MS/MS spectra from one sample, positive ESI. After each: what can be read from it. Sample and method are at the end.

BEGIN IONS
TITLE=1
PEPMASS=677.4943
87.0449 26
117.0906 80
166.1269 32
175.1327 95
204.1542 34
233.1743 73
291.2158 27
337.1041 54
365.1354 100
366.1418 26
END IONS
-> Ion formula probably C40H69O8+. A better scan would help confirm this. RT 483 s.

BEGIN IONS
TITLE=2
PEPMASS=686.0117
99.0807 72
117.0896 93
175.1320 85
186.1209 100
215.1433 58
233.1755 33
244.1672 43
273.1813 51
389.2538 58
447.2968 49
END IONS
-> By mass alone: 99.0807 C6H11O+. RT 483 s.

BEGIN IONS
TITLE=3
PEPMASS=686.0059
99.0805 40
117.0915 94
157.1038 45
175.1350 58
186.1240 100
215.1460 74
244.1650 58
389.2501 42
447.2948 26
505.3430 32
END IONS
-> By mass alone: 117.0915 C6H13O2+, 99.0805 C6H11O+. RT 484 s.

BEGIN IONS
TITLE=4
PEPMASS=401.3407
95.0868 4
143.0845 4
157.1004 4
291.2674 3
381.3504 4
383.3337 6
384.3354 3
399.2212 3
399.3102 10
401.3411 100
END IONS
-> Ion formula probably C27H45O2+. RT 484 s.

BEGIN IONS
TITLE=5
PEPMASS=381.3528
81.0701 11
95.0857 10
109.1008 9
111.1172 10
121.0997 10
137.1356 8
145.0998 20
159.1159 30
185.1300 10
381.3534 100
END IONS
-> Formula candidates: C28H45+ 0.41. By mass alone: 159.1159 C12H15+, 145.0998 C11H13+, 111.1172 C8H15+, 109.1008 C8H13+, 95.0857 C7H11+, 81.0701 C6H9+. RT 485 s.

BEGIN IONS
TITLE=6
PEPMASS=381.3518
81.0697 12 C6H9+
95.0852 5 C7H11+
121.1021 4
131.0865 6
133.1013 13 C10H13+
145.1001 15 C11H13+
147.1164 12 C11H15+
159.1164 13 C12H15+
173.1319 5 C13H17+
381.3510 100 C28H45+ (precursor)
END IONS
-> Likely formula C28H48O2 ([M+H-2H2O]+, ion C28H45+). Class: Steroids and steroid derivatives. Confidence 0.80. RT 485 s.
Structure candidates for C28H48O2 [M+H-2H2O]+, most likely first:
CC(C)C(C)CCC(C)C1CCC2C3C(O)C=C4CC(O)CCC4(C)C3CCC12C, p=0.10
something else, p=0.90

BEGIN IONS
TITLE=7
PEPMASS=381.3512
81.0700 9 C6H9+
105.0689 6 C8H9+
133.1010 12 C10H13+
145.1009 20 C11H13+
147.1178 10
159.1159 13 C12H15+
185.1323 7 C14H17+
241.1961 4
261.2612 5
381.3513 100 C28H45+ (precursor)
END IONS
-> Likely formula C28H48O2 ([M+H-2H2O]+, ion C28H45+). Class: Steroids and steroid derivatives. Confidence 0.79. RT 486 s.
Structure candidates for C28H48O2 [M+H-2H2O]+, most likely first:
CC(C)C(C)CCC(C)C1CCC2C3C(O)C=C4CC(O)CCC4(C)C3CCC12C, p=0.10
something else, p=0.90

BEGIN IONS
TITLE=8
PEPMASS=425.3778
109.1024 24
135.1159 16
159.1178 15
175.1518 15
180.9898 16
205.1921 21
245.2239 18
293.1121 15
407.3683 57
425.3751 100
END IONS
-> The ion is C30H49O+. RT 486 s.

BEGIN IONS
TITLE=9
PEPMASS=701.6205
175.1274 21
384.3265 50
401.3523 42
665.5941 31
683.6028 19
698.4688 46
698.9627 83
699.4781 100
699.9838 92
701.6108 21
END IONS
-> The ion is C44H81N2O4+. A better scan would help confirm this. Some main peaks are unassigned, so the spectrum may be mixed. RT 490 s.

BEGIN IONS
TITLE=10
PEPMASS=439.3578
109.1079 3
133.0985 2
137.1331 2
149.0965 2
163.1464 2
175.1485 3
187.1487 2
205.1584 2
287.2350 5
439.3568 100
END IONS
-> The ion is C30H47O2+. RT 492 s.

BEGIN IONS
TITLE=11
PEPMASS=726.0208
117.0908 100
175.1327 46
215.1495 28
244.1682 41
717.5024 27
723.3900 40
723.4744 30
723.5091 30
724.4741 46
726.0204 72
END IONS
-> By mass alone: 117.0908 C6H13O2+. RT 493 s.

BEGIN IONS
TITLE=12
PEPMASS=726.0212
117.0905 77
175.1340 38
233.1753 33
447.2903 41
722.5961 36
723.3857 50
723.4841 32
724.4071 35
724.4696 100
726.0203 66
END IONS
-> No confident match or formula. RT 493 s.

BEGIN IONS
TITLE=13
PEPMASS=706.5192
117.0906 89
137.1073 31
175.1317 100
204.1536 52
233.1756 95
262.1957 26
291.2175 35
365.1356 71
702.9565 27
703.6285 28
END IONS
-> By mass alone: 137.1073 C8H13N2+. RT 493 s.

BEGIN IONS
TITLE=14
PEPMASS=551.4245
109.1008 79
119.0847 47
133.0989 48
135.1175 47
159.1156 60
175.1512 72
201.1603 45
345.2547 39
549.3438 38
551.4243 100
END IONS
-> Ion formula probably C40H55O+. RT 494 s.

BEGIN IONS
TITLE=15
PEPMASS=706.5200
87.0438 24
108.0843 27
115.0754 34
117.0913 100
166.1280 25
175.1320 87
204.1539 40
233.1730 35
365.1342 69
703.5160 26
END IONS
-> By mass alone: 117.0913 C6H13O2+, 115.0754 C6H11O2+, 87.0438 C4H7O2+. RT 495 s.

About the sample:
Organism or sample type: Homo sapiens
Mass spectrometer: maXis
Material: feces
Dataset: Danone fermentation study
